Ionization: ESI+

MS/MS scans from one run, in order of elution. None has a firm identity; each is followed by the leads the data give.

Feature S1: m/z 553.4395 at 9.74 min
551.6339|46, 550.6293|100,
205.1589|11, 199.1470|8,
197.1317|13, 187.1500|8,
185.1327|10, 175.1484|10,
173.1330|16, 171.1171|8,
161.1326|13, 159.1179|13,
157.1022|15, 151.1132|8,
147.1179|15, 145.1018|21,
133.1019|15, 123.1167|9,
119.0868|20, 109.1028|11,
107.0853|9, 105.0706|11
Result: The ion is C40H57O+. Likely class: Prenol lipids. Confidence 0.96.
Fragment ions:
- m/z 105.0706 C8H9+
- m/z 107.0853 C8H11+
- m/z 109.1028 C8H13+
- m/z 119.0868 C9H11+
- m/z 123.1167 C9H15+
- m/z 133.1019 C10H13+
- m/z 145.1018 C11H13+
- m/z 147.1179 C11H15+
- m/z 151.1132 C10H15O+
- m/z 157.1022 C12H13+
- m/z 159.1179 C12H15+
- m/z 161.1326 C12H17+
- m/z 171.1171 C13H15+
- m/z 173.1330 C13H17+
- m/z 175.1484 C13H19+
- m/z 185.1327 C14H17+
- m/z 187.1500 C14H19+
- m/z 197.1317 C15H17+
- m/z 205.1589 C14H21O+

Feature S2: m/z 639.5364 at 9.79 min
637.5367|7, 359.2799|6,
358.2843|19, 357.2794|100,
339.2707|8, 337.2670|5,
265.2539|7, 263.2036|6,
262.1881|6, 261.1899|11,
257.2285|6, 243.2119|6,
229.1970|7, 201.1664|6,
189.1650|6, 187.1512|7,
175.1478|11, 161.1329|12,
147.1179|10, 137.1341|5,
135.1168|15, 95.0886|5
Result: Tentative composition C42H71O4+. Confidence 0.90.
Fragment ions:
- m/z 137.1341 C10H17+
- m/z 147.1179 C11H15+
- m/z 161.1329 C12H17+
- m/z 175.1478 C13H19+
- m/z 189.1650 C14H21+
- m/z 229.1970 C17H25+
- m/z 243.2119 C18H27+
- m/z 257.2285 C19H29+
- m/z 265.2539 C18H33O+
- m/z 339.2707 C24H35O+
- m/z 357.2794 C24H37O2+

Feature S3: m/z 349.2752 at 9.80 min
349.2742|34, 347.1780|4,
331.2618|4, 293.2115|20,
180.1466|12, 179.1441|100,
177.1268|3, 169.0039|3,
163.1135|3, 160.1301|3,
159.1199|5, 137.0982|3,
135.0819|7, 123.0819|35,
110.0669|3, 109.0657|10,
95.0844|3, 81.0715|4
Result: Tentatively 12,15-Epoxy-13,14-dimethyleicosa-10,12,14-trienoic acid, CCCCCc1oc(C=CCCCCCCCCC(=O)O)c(C)c1C or a related isomer (C22H36O3, [M+H]+). Confidence 0.51.
Candidates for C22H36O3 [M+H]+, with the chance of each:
- 12,15-Epoxy-13,14-dimethyleicosa-10,12,14-trienoic acid, CCCCCc1oc(C=CCCCCCCCCC(=O)O)c(C)c1C 0.46
- 10-(4-octylfuran-3-yl)dec-8-enoic acid, CCCCCCCCc1cocc1CC=CCCCCCCC(=O)O 0.04
- something else 0.50
Fragment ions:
- m/z 109.0657 C7H9O+
- m/z 123.0819 C8H11O+
- m/z 135.0819 C9H11O+
- m/z 179.1441 C12H19O+
- m/z 293.2115 C18H29O3+ loss of C4H8
- m/z 331.2618 C22H35O2+ loss of H2O
- m/z 349.2742 precursor

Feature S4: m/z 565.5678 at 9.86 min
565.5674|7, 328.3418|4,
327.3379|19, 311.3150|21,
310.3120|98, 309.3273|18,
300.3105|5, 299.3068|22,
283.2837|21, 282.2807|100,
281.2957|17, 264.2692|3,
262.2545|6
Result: [M+H]+ of C36H72N2O2; probably N-[2-(hexadecanoylamino)ethyl]octadecanamide, CCCCCCCCCCCCCCCCCC(=O)NCCNC(=O)CCCCCCCCCCCCCCC or a near isomer. Confidence 0.73.
Candidates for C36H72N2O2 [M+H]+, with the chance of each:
- N-[2-(hexadecanoylamino)ethyl]octadecanamide, CCCCCCCCCCCCCCCCCC(=O)NCCNC(=O)CCCCCCCCCCCCCCC 0.73
- something else 0.27
Fragment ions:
- m/z 262.2545 C18H32N+
- m/z 281.2957 C18H37N2+
- m/z 282.2807 C18H36NO+
- m/z 299.3068 C18H39N2O+
- m/z 309.3273 C20H41N2+
- m/z 310.3120 C20H40NO+
- m/z 327.3379 C20H43N2O+
- m/z 565.5674 precursor

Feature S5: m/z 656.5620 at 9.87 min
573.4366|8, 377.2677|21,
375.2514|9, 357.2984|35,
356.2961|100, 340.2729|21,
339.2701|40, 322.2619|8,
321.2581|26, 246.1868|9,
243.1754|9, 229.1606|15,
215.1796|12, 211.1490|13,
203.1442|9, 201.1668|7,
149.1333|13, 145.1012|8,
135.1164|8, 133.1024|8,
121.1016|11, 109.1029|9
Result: Tentative composition C42H74NO4+. This ion alone may not settle the call. Confidence 0.75.
Fragment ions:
- m/z 133.1024 C10H13+
- m/z 145.1012 C11H13+
- m/z 149.1333 C11H17+
- m/z 203.1442 C14H19O+
- m/z 211.1490 C16H19+
- m/z 215.1796 C16H23+
- m/z 229.1606 C16H21O+
- m/z 243.1754 C17H23O+
- m/z 246.1868 C16H24NO+
- m/z 321.2581 C24H33+
- m/z 339.2701 C24H35O+
- m/z 356.2961 C24H38NO+
- m/z 375.2514 C23H35O4+
- m/z 377.2677 C23H37O4+

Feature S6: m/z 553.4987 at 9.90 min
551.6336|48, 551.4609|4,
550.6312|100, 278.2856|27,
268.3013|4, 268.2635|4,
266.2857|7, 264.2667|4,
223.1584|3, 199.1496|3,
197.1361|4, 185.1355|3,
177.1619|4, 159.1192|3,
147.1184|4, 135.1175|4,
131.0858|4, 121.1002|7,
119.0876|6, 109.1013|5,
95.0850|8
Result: Tentative composition C38H65O2+. This scan alone may not settle the call. Some main peaks are unassigned, so the spectrum may be mixed.
